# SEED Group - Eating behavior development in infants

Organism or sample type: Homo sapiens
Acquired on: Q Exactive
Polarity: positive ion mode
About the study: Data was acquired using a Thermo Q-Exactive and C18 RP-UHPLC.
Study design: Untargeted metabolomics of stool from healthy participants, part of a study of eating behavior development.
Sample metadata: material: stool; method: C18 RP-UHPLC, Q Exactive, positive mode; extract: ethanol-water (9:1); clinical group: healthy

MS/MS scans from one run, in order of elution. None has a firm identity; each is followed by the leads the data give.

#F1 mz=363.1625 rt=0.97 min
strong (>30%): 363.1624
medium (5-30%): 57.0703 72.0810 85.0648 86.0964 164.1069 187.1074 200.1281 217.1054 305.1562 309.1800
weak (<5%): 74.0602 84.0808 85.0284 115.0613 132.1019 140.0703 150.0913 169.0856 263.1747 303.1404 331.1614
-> Neutral losses: C6H10O4 to 217.1054. By mass alone: 86.0964 C5H12N+, 85.0648 C5H9O+, 57.0703 C4H9+. Commonly read as 86.0964 (leucine or isoleucine immonium), though other structures fit.

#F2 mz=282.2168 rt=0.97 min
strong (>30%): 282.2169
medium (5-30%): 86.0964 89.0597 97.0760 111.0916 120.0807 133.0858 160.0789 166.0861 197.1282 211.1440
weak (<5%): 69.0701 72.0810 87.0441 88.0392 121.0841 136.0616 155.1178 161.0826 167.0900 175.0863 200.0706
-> Ion C15H28N3O2+, likely [M+H]+ of C15H27N3O2; structure open. This scan alone may not settle the call. Confidence 0.77.

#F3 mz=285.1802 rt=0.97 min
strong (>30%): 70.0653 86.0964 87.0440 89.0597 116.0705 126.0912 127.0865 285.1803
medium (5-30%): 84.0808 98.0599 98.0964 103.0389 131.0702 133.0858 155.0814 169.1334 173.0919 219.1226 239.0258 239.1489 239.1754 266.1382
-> Neutral losses: CH2O2 to 239.1754. Ion C14H25N2O4+, likely [M+H]+ of C14H24N2O4; structure open. Confidence 0.84.

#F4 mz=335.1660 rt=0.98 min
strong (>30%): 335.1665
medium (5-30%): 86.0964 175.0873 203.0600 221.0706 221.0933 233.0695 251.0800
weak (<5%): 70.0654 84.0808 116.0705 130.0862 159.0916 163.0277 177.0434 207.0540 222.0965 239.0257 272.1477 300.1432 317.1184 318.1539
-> By mass alone: 130.0862 C6H12NO2+, 86.0964 C5H12N+, 84.0808 C5H10N+. Commonly read as 86.0964 (leucine or isoleucine immonium), 84.0808 (lysine or pipecolate immonium), though other structures fit.

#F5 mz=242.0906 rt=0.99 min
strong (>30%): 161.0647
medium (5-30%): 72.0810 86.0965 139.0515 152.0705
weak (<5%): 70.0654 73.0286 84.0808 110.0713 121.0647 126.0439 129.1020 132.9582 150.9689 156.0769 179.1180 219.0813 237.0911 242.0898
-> By mass alone: 152.0705 C8H10NO2+, 86.0965 C5H12N+, 72.0810 C4H10N+.

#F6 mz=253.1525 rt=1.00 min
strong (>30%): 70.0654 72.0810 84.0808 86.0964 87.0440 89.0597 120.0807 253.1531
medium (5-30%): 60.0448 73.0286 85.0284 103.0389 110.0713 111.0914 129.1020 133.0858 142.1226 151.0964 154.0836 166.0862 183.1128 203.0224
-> Ion formula probably C11H22N2NaO3+. This scan alone may not settle the call. Confidence 0.69.

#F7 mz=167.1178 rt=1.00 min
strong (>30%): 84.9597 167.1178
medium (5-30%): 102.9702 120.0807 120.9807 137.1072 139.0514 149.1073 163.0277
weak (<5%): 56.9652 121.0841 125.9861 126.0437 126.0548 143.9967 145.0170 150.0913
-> Neutral losses: H2O to 149.1073, CH2O to 137.1072. The ion is C9H15N2O+. Much of the strong signal is not assigned to this ion.

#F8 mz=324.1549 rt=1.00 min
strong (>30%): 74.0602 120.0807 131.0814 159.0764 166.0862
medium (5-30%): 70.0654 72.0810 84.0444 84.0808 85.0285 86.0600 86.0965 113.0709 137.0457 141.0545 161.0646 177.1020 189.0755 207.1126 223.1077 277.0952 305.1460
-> Likely Ala-Ser-Phe, CC(N)C(=O)NC(CO)C(=O)NC(Cc1ccccc1)C(=O)O or a close isomer (C15H21N3O5, [M+H]+). Likely class: Polypeptides. Confidence 0.73.
Ranked candidates for C15H21N3O5 [M+H]+: 73% Ala-Ser-Phe, CC(N)C(=O)NC(CO)C(=O)NC(Cc1ccccc1)C(=O)O; 27% other

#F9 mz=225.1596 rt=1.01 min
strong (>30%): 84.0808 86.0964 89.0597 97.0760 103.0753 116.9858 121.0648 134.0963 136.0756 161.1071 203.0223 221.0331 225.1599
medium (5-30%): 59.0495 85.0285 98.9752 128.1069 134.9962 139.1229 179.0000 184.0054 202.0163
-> Neutral losses: C3H9NO2 to 134.0963. Ion formula probably C12H21N2O2+. Confidence 0.68.

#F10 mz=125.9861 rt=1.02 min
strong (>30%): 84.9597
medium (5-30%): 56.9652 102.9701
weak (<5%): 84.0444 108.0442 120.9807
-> Reads as calcium adduct ion (CaC3H4NO2+). Confidence 0.65.

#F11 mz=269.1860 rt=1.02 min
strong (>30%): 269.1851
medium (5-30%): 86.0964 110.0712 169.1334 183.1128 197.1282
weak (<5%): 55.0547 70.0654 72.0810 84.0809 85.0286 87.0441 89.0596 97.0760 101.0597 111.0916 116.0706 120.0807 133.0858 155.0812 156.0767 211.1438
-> Ion formula probably C14H25N2O3+. Another ion of the same compound would help confirm this. Confidence 0.74.

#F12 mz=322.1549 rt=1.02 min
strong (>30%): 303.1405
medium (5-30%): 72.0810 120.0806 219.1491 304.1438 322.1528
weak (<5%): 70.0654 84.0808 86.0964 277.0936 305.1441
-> By mass alone: 120.0806 C8H10N+, 72.0810 C4H10N+. Commonly read as 120.0806 (phenylalanine immonium), though other structures fit.

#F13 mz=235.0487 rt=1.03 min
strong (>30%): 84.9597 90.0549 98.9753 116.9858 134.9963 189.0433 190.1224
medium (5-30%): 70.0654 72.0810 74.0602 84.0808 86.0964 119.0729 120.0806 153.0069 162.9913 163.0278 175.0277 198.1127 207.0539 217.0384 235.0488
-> Reads as calcium adduct ion (CaC7H15O6+). Confidence 0.61.

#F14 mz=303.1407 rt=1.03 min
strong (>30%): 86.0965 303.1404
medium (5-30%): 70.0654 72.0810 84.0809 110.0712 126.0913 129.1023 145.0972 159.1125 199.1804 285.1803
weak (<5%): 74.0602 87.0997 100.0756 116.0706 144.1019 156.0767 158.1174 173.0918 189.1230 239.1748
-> By mass alone: 126.0913 C7H12NO+, 110.0712 C5H8N3+, 86.0965 C5H12N+. Commonly read as 110.0712 (histidine immonium), 86.0965 (leucine or isoleucine immonium), though other structures fit. Formula candidates: C10H19N6O5+ (score 0.74, explains 82%). Top candidate: [M+H]+ of C10H18N6O5.

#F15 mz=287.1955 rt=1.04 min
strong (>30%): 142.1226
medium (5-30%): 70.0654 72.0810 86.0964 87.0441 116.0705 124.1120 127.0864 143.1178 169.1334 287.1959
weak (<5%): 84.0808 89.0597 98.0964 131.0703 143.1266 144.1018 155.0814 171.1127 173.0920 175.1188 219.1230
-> Ion C14H27N2O4+, likely [M+H]+ of C14H26N2O4; structure open. Confidence 0.72.

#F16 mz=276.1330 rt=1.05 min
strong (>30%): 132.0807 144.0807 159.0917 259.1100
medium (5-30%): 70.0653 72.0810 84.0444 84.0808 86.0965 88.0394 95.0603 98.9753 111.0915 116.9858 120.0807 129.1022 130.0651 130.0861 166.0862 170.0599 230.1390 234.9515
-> Tentatively tryptophylalanine, CC(NC(=O)C(N)Cc1c[nH]c2ccccc12)C(=O)O or a related isomer (C14H17N3O3, [M+H]+). Confidence 0.63.
Ranked candidates for C14H17N3O3 [M+H]+: 63% tryptophylalanine, CC(NC(=O)C(N)Cc1c[nH]c2ccccc12)C(=O)O; 4% Alanyl-tryptophan, CC(N)C(=O)NC(Cc1c[nH]c2ccccc12)C(=O)O; 33% other

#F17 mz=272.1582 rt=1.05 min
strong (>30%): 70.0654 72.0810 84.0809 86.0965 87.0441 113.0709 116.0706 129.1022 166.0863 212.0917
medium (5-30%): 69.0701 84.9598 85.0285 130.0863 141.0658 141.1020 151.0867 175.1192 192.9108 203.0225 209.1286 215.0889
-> By mass alone: 116.0706 C5H10NO2+, 86.0965 C5H12N+, 70.0654 C4H8N+. Commonly read as 86.0965 (leucine or isoleucine immonium), 70.0654 (proline immonium), though other structures fit.

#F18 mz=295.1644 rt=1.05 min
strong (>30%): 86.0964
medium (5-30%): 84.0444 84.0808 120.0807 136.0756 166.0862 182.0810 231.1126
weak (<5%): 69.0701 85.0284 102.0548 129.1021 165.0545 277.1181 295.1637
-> Tentatively H-Leu-Tyr-OH, CC(C)CC(N)C(=O)NC(Cc1ccc(O)cc1)C(=O)O or a related isomer (C15H22N2O4, [M+H]+). Confidence 0.56.
Ranked candidates for C15H22N2O4 [M+H]+: 56% H-Leu-Tyr-OH, CC(C)CC(N)C(=O)NC(Cc1ccc(O)cc1)C(=O)O; 11% Ile-Tyr, CCC(C)C(N)C(=O)NC(Cc1ccc(O)cc1)C(=O)O; 33% other

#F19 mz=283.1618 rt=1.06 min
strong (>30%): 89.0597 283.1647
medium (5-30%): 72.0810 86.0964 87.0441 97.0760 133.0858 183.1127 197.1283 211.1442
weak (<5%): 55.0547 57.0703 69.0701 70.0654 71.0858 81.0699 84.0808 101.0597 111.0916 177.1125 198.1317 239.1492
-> By mass alone: 97.0760 C5H9N2+, 89.0597 C4H9O2+, 86.0964 C5H12N+. Commonly read as 89.0597 (polyethylene glycol unit), 86.0964 (leucine or isoleucine immonium), though other structures fit.

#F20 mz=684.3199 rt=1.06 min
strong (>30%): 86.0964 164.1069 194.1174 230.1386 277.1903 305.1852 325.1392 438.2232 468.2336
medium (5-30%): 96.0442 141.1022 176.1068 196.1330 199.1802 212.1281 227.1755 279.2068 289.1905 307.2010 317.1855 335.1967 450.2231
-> By mass alone: 164.1069 C10H14NO+, 141.1022 C7H13N2O+, 86.0964 C5H12N+. Commonly read as 86.0964 (leucine or isoleucine immonium), though other structures fit.

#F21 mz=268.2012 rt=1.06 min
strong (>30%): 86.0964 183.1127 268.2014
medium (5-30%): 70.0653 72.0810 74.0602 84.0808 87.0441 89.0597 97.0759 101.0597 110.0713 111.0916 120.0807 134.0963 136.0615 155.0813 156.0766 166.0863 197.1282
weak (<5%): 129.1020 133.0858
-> Ion C14H26N3O2+, likely [M+NH4]+ of C14H22N2O2; structure open. This scan alone may not settle the call. Confidence 0.83.
Ranked candidates for C14H22N2O2 [M+NH4]+: 24% CC(=O)NCCCCCNCc1ccccc1O; 76% other

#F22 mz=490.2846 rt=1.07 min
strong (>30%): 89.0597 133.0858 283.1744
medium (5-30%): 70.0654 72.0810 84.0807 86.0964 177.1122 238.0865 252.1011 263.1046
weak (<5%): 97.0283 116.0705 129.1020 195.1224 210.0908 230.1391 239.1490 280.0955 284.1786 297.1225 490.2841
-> By mass alone: 89.0597 C4H9O2+, 86.0964 C5H12N+, 72.0810 C4H10N+. Commonly read as 89.0597 (polyethylene glycol unit), 86.0964 (leucine or isoleucine immonium), though other structures fit.
